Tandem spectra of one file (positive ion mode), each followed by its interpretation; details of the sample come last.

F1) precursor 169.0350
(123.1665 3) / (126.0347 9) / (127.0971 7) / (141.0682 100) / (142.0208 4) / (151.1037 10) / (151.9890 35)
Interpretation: Ion formula probably C5H5N4O3+. A better scan would help confirm this. Some main peaks are unassigned, so the spectrum may be mixed. tR 234 s.

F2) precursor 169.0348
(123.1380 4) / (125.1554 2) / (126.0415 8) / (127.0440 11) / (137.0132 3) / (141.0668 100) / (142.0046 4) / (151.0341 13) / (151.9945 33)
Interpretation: Ion formula probably C5H5N4O3+. A better scan would help confirm this. Some main peaks are unassigned, so the spectrum may be mixed. tR 240 s.

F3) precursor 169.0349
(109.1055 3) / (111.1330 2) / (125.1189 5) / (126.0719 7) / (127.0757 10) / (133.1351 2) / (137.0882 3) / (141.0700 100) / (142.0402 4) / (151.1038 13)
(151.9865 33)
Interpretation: Ion formula probably C5H5N4O3+. A better scan would help confirm this. Some main peaks are unassigned, so the spectrum may be mixed. tR 241 s.

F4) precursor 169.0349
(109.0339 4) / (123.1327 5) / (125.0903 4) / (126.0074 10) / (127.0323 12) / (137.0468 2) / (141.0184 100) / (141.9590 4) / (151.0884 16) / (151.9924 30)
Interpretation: [M+H]+ of C5H4N4O3; probably Uric acid, O=c1[nH]c(=O)c2[nH]c(O)nc2[nH]1 or a near isomer. A better scan would help confirm this. Estimated probability 0.75. tR 242 s.
Possible structures for C5H4N4O3 [M+H]+ (probability): 16% Uric acid, O=c1[nH]c(=O)c2[nH]c(O)nc2[nH]1; 84% something else

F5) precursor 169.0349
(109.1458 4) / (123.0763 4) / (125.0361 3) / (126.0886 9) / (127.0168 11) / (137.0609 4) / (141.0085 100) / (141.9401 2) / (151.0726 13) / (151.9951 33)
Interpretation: Ion formula probably C5H5N4O3+. A better scan would help confirm this. Some main peaks are unassigned, so the spectrum may be mixed. tR 243 s.

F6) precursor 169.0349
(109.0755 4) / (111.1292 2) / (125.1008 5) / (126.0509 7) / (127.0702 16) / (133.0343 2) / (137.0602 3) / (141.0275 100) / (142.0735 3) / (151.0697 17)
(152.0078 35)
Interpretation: Ion formula probably C5H5N4O3+. A better scan would help confirm this. Some main peaks are unassigned, so the spectrum may be mixed. tR 245 s.

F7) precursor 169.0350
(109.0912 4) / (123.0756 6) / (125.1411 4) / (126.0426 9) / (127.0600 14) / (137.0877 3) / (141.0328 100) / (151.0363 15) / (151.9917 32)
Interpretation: Ion formula probably C5H5N4O3+. A better scan would help confirm this. Some main peaks are unassigned, so the spectrum may be mixed. tR 246 s.

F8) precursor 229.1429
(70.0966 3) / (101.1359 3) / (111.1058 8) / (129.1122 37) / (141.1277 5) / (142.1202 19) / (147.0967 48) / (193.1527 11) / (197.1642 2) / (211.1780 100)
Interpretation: Composition C12H21O4+; not identified further. A better scan would help confirm this. Some main peaks are unassigned, so the spectrum may be mixed. tR 284 s.

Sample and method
Organism or sample type: Homo sapiens
Acquired on: LTQ Orbitrap Velos (Thermo Scientific)
This injection: material: maternal plasma
Dataset: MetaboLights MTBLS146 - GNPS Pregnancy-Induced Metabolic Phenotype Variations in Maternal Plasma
